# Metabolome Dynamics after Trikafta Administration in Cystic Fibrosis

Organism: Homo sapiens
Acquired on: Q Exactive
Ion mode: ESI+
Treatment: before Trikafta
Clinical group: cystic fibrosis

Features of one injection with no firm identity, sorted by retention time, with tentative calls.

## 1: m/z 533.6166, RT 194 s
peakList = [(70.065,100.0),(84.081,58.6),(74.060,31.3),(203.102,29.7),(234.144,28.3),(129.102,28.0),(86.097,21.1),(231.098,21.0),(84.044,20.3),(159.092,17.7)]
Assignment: Small ions: 159.092 C10H11N2+, 129.102 C6H13N2O+, 86.097 C5H12N+, 84.081 C5H10N+, 84.044 C4H6NO+, 74.060 C3H8NO+, 70.065 C4H8N+. Commonly read as 159.092 (tryptophan immonium), 86.097 (leucine or isoleucine immonium), 84.081 (lysine or pipecolate immonium), though other structures fit.

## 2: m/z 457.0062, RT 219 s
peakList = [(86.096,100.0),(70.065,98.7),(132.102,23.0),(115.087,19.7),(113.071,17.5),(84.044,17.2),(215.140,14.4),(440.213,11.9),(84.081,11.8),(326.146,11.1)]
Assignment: Small ions: 132.102 C6H14NO2+, 115.087 C5H11N2O+, 113.071 C5H9N2O+, 86.096 C5H12N+, 84.081 C5H10N+, 84.044 C4H6NO+, 70.065 C4H8N+. Commonly read as 86.096 (leucine or isoleucine immonium), 84.044 (glutamate or glutamine fragment), 70.065 (proline immonium), though other structures fit.

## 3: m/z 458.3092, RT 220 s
peakList = [(70.065,100.0,"C4H8N+"),(458.308,85.4,"precursor"),(215.139,43.4,"C10H19N2O3+"),(86.096,26.3,"C5H12N+"),(72.081,17.6,"C4H10N+"),(112.087,17.0,"C5H10N3+"),(169.108,16.9,"C7H13N4O+"),(197.103,10.7,"C8H13N4O2+"),(345.224,7.1,"C14H29N6O4+"),(155.081,6.5,"C7H11N2O2+")]
Assignment: C20H40N7O5+; most likely C20H39N7O5 as [M+H]+. No structure assigned.
